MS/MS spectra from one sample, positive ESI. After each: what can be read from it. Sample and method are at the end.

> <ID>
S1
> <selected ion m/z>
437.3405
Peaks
109.1002/109 = C8H13+
121.1019/87 = C9H13+
123.1188/72
133.1022/97
135.1191/53
137.1319/53 = C10H17+
145.1039/58
147.1173/52 = C11H15+
149.0963/52 = C10H13O+
149.1306/51
159.1164/99 = C12H15+
163.1104/50
163.1517/62
173.1345/139
175.1132/74
175.1488/55 = C13H19+
185.1322/140 = C14H17+
187.1468/106
191.1423/177 = C13H19O+
191.1796/68 = C14H23+
203.1410/51
213.1268/182 = C15H17O+
215.1420/60 = C15H19O+
215.1790/57 = C16H23+
231.1361/48
231.1741/50 = C16H23O+
233.1878/74
241.1589/49 = C17H21O+
259.2056/95 = C18H27O+
263.1771/84
299.2005/53 = C20H27O2+
353.2846/89 = C25H37O+ (C5H8O lost)
395.3346/65
419.3312/267 = C30H43O+ (H2O lost)
420.3313/61
437.3417/999 = C30H45O2+ precursor
Call: Likely formula C30H44O2 ([M+H]+, ion C30H45O2+). Class: Prenol lipids. Confidence 0.79. RT = 494 s

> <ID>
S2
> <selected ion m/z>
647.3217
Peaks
107.0865/62
111.1190/65
132.1057/57
133.1010/83 = C10H13+
137.0981/60
145.1031/54
151.0726/83 = C7H12NaO2+
159.1160/71 = C12H15+
161.1342/82
179.1415/54
191.1764/96
197.1245/62
205.1960/95
219.1754/97
233.1599/54
283.0776/54
319.1848/60
363.2104/58 = C28H27+
363.2789/53
430.3693/59
459.2180/113
460.2308/56
461.2318/72
472.3531/68 = C31H47NNaO+
505.2271/85
520.2435/63
533.2522/270 = C29H39N2NaO4P+
534.2540/137
587.2990/196 = C33H45N2NaO4P+ (C2H4O2 lost)
588.3093/86
592.2686/415 = C31H42N2NaO6P+•
593.2756/359
594.2719/71
644.4482/66
645.4861/286
647.3245/999 = C35H49N2NaO6P+ precursor
Call: Tentative composition C35H49N2NaO6P+. Confidence 0.54. RT = 512 s

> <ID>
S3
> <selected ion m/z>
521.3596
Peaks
97.0646/13 = C6H9O+
108.0911/17
109.1019/32 = C8H13+
111.0921/16
123.1185/13
131.0854/19 = C10H11+
151.1493/15
153.0951/13
165.0917/22 = C10H13O2+
177.1252/16 = C10H18NaO+
195.0652/21 = C10H11O4+
195.1640/14
203.1867/17
205.1164/13
205.2054/20
207.1734/15 = C14H23O+
215.1447/20
221.1116/25
232.0556/15
234.0939/14
267.1543/15
283.2067/14 = C20H27O+
283.2925/14
421.3449/14
439.3510/15
460.2860/13
461.3394/190 = C30H46NaO2+ (C2H4O2 lost)
462.3374/75
478.3376/13
479.3524/20 = C32H47O3+ (H3NaO lost)
480.3486/21
518.3524/18
518.3790/21
519.3447/19
519.3958/17
521.3605/999 = C32H50NaO4+ precursor
Call: Tentative composition C32H50NaO4+. Confidence 0.83. RT = 497 s

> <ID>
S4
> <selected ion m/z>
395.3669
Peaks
95.0855/153 = C7H11+
105.0702/300 = C8H9+
107.0863/158 = C8H11+
109.1011/216 = C8H13+
117.0689/124 = C9H9+
119.0848/196 = C9H11+
121.1007/81 = C9H13+
123.1168/111 = C9H15+
131.0863/348 = C10H11+
133.1014/374 = C10H13+
135.1153/145
143.0855/101 = C11H11+
145.1005/883 = C11H13+
146.1053/82
147.1167/587 = C11H15+
149.1300/114
157.1028/183
159.1172/999 = C12H15+
160.1196/115
161.1331/343 = C12H17+
163.1484/86 = C12H19+
171.1147/84
173.1329/301 = C13H17+
175.1494/112
185.1315/230 = C14H17+
187.1481/150 = C14H19+
199.1496/293
201.1617/87
213.1667/248
214.1678/85
215.1785/110 = C16H23+
227.1791/113 = C17H23+
241.1973/192
255.2125/97
275.2721/75 = C20H35+
395.3670/682 = C29H47+ precursor
Call: Tentative composition C29H47+. Class: Steroids and steroid derivatives. Confidence 0.88. RT = 508 s.
Structure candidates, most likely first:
Ikshusterol, CCC(CCC(C)C1CCC2C3C(O)C=C4CC(O)CCC4(C)C3CCC12C)C(C)C as [M+H-2H2O]+ 19%
Stigmast-4-ene-3,6-diol, CCC(CCC(C)C1CCC2C3CC(O)C4=CC(O)CCC4(C)C3CCC12C)C(C)C as [M+H-2H2O]+ 4%
CCC(CCC(C)C1CCC2C3C=CC4=CC=CCC4(C)C3CCC12C)C(C)C as [M+H]+ 4%
none of these 73%

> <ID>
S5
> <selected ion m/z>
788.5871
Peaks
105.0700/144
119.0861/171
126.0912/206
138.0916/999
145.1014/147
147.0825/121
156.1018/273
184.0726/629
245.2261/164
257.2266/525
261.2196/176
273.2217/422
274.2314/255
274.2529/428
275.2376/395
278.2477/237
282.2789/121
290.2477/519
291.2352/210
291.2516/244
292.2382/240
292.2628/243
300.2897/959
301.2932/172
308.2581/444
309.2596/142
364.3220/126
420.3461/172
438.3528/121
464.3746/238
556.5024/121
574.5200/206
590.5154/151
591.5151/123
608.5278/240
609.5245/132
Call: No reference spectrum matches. No formula scored well. Small ions: 156.1018 C8H14NO2+, 145.1014 C11H13+, 138.0916 C8H12NO+, 126.0912 C7H12NO+, 119.0861 C9H11+, 105.0700 C8H9+. RT = 502 s

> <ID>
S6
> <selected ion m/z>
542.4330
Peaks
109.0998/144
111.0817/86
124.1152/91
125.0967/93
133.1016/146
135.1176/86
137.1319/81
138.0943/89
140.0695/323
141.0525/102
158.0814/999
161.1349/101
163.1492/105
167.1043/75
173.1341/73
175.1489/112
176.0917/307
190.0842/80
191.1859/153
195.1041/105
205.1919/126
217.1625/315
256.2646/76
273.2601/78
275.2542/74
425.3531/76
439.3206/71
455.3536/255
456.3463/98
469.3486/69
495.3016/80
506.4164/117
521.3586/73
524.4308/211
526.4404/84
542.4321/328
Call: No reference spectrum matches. No formula scored well. Small ions: 158.0814 C7H12NO3+, 137.1319 C10H17+, 133.1016 C10H13+, 125.0967 C8H13O+. RT = 512 s

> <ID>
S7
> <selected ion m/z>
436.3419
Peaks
95.0861/192 = C7H11+
109.1017/124 = C8H13+
123.1187/134
130.0801/53
135.0827/63
135.1142/121
141.1388/55
147.1171/108 = C11H15+
148.0426/52
149.0230/999 = C8H5O3+
149.0596/87 = C9H9O2+
149.0917/64
159.1187/156
161.1336/104
163.1482/70 = C12H19+
177.1339/55
177.1682/96
189.1720/56
191.1102/88
191.1765/71
193.1550/120
195.1386/52 = C12H19O2+
201.1268/62 = C14H17O+
201.1641/127 = C15H21+
203.1786/103 = C15H23+
205.1965/120
233.1607/77
253.1946/77
295.2476/70
307.0754/53
325.0782/112
351.3057/64
385.0953/68
407.4241/60
417.3638/79
421.3459/56
Call: Tentative composition C26H46NO4+. Confidence 0.84. RT = 506 s

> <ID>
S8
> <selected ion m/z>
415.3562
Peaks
95.0857/79 = C7H11+
107.0863/33 = C8H11+
109.1005/40 = C8H13+
123.1169/47 = C9H15+
133.1021/42
135.1167/39 = C10H15+
145.1011/60 = C11H13+
147.1164/84 = C11H15+
149.1336/44
157.1009/60 = C12H13+
159.1167/83 = C12H15+
161.0958/39 = C11H13O+
163.1108/40 = C11H15O+
171.1148/35
173.1320/59 = C13H17+
175.1118/169 = C12H15O+
177.1264/45 = C12H17O+
185.1320/44 = C14H17+
187.1477/37 = C14H19+
189.1281/45 = C13H17O+
197.1345/36
201.1271/55 = C14H17O+
201.1642/49 = C15H21+
211.1486/61 = C16H19+
213.1652/48
215.1436/44 = C15H19O+
229.1569/54
253.1947/48
271.2059/40 = C19H27O+
289.2514/34 = C20H33O+
355.2988/38 = C25H39O+ (C3H8O lost)
379.3360/140 = C28H43+ (2 H2O lost)
380.3390/37
397.3452/239 = C28H45O+ (H2O lost)
398.3485/84
415.3557/999 = C28H47O2+ precursor
Call: Likely formula C28H46O2 ([M+H]+, ion C28H47O2+). Class: Steroids and steroid derivatives. Confidence 0.83. RT = 501 s.
Structure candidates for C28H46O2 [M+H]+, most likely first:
CC(C)C(C)CCC(C)C1CCC2C3C(C=O)=C4CC(O)CCC4(C)C3CCC12C 17%
7-Ketocampesterol, CC(C)C(C)CCC(C)C1CCC2C3C(=O)C=C4CC(O)CCC4(C)C3CCC12C 12%
CCC(CCCC1CCC2C3C(=O)C=C4CC(O)CCC4(C)C3CCC12C)C(C)C 3%
none of these 68%

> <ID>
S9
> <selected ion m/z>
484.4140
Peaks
107.0823/42
109.1033/62
123.1184/63
133.1039/30
135.0771/35
135.1184/71
147.1183/45
149.0977/32
149.1331/98 = C11H17+
159.1145/38
163.1447/42
167.1391/30
175.1457/62
177.1294/53
185.1374/35
187.1458/51
189.1617/44
191.1791/125 = C14H23+
207.1802/30
213.1613/34
219.1719/44
233.1528/38
233.1916/55
234.1948/34
287.2336/90
421.3383/58
439.3559/999 = C30H47O2+ (C2H7N lost)
440.3624/286 = C30H48O2+•
441.3618/53
481.3066/32
481.3603/102
Call: Tentative composition C32H54NO2+. This scan alone may not settle the call. Confidence 0.70. RT = 499 s

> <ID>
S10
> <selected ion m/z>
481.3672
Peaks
95.0869/42
109.1018/50 = C8H13+
123.1171/40 = C9H15+
135.0807/218 = C9H11O+
137.1326/36
147.0804/51 = C10H11O+
159.0818/66
161.0970/72
163.1477/40 = C12H19+
173.0966/54 = C12H13O+
175.1115/73 = C12H15O+
177.1638/51 = C13H21+
187.1123/198 = C13H15O+
189.1274/264 = C13H17O+
199.1124/38
201.1277/999 = C14H17O+
202.1303/138
203.1420/55 = C14H19O+
207.1355/45
207.2085/54
213.1303/47
215.1436/171 = C15H19O+
217.1575/52 = C15H21O+
219.1375/723 = C14H19O2+
219.1739/58 = C15H23O+
220.1409/97
233.1548/50
233.2283/41
243.1751/55 = C17H23O+
257.1896/187 = C18H25O+
269.1906/91 = C19H25O+
283.2034/55
353.2823/251 = C25H37O+
354.2869/64
421.3463/99 = C30H45O+ (C2H4O2 lost)
481.3652/46 = C32H49O3+ precursor
Call: Tentative composition C32H49O3+. Confidence 0.82. RT = 512 s

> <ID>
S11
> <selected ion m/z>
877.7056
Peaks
439.3567/999 = C30H47O2+
440.3582/306
441.3681/200
Call: Likely formula C30H46O2 ([2M+H]+, ion C60H93O4+). Another ion of the same compound would help confirm this. Confidence 0.73. RT = 500 s

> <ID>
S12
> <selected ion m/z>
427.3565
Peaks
97.1029/46
107.0481/35 = C7H7O+
107.0861/74 = C8H11+
109.1023/47
121.1001/63
133.1021/49
135.1167/74 = C10H15+
145.1021/58
147.1168/102 = C11H15+
149.0943/34
149.1316/63 = C11H17+
157.0998/114
159.1175/101 = C12H15+
161.0958/35 = C11H13O+
161.1323/54 = C12H17+
163.1105/57
171.1167/50 = C13H15+
173.1323/54 = C13H17+
175.1120/114 = C12H15O+
177.1281/34 = C12H17O+
185.1334/37
187.1473/35 = C14H19+
189.1619/34
197.1332/34 = C15H17+
199.1469/49 = C15H19+
201.1268/35 = C14H17O+
201.1648/32
211.1486/46 = C16H19+
213.1638/48 = C16H21+
251.1826/37
253.1970/64
271.2061/62 = C19H27O+
391.3333/41
409.3486/261
410.3475/60
427.3569/999 = C29H47O2+ precursor
Call: Likely formula C29H46O2 ([M+H]+, ion C29H47O2+). Class: Steroids and steroid derivatives. Confidence 0.79. RT = 509 s

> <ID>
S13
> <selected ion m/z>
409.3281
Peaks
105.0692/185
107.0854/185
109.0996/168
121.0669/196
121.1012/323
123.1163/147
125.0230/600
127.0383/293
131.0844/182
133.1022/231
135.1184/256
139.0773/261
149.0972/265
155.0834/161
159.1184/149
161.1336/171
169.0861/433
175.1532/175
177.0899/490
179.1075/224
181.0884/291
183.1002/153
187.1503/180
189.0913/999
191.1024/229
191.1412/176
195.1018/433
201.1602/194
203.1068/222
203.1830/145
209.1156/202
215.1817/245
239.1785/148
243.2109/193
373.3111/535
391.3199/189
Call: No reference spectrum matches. No formula scored well. Small ions: 123.1163 C9H15+, 121.1012 C9H13+, 107.0854 C8H11+, 105.0692 C8H9+. RT = 493 s

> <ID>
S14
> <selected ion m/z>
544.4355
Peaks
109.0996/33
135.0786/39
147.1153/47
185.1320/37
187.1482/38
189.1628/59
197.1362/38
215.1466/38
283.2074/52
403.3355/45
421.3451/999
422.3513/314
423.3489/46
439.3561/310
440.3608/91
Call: Likely formula C34H54O4 ([M+NH4]+, ion C34H58NO4+). Much of the strong signal is not assigned to this ion. RT = 497 s

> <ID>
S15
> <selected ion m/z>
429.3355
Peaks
95.0866/254
105.0710/336
107.0854/956 = C8H11+
109.1017/399 = C8H13+
119.0864/304 = C9H11+
121.0645/461 = C8H9O+
121.1007/584 = C9H13+
131.0867/304
133.1007/344 = C10H13+
135.0808/260 = C9H11O+
135.1183/315
145.1012/500 = C11H13+
147.1157/339
149.1332/353 = C11H17+
159.1186/287
161.1342/264
163.1478/624 = C12H19+
171.1170/328 = C13H15+
173.0972/771
173.1336/350
174.1002/286
175.1114/999 = C12H15O+
177.1281/261 = C12H17O+
185.1333/390 = C14H17+
187.1113/683 = C13H15O+
187.1472/607 = C14H19+
189.1288/310
191.1071/729 = C12H15O2+
201.1261/241
205.1580/246 = C14H21O+
215.1433/257 = C15H19O+
245.2249/259 = C18H29+
269.1940/326
393.3147/461 = C28H41O+ (2 H2O lost)
411.3267/418 = C28H43O2+ (H2O lost)
429.3376/360 = C28H45O3+ precursor
Call: Likely formula C28H44O3 ([M+H]+, ion C28H45O3+). Class: Steroids and steroid derivatives. Confidence 0.76. RT = 488 s.
Structure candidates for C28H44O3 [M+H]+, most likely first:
Ergosterol peroxide, CC(C)C(C)C=CC(C)C1CCC2C1(C)CCC1C23C=CC2(CC(O)CCC12C)OO3 30%
CC(C)CC=CC(C)C1CCC2C1(C)CCC1C23C=CC2(CC(C)(O)CCC12C)OO3 9%
CC(C)C(C)C=CC(C)C1CCC2(C)C1CCC1C3(C)CCC(O)CC34C=CC12OO4 4%
none of these 57%

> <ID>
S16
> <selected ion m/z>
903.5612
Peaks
503.2413/164
504.2498/66 = C29H34N3O5+
521.2551/109
522.2573/49
537.2468/302
538.2576/439 = C34H36NO5+
539.2585/183
547.2283/36
565.2443/386 = C33H33N4O5+
566.2473/166
567.2556/35
579.2669/31
581.2751/116 = C34H37N4O5+
582.2841/50 = C36H40NO6+
606.2512/48 = C37H36NO7+
607.2534/227 = C35H35N4O6+
608.2538/84
609.2507/36
624.2596/104 = C35H36N4O7+•
625.2634/999 = C35H37N4O7+
626.2699/338 = C35H38N4O7+•
627.2757/103
799.5475/30
885.5500/125 = C55H73N4O6+ (H2O lost)
886.5547/81
903.5630/677 = C55H75N4O7+ precursor
Call: Likely formula C55H74N4O7 ([M+H]+, ion C55H75N4O7+). This scan alone may not settle the call. Confidence 0.73. RT = 494 s

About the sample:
Sample origin: Atta texana
Instrument: maXis
Sample: setting: fungus garden layer C; method: C18 reversed phase LC, maXis Q-TOF, ESI positive; material: fungus garden; extract: dichloromethane-methanol (2:1)
Data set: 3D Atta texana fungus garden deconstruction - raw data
Keywords: Atta texana, Fungus-growing Atta texana
Repository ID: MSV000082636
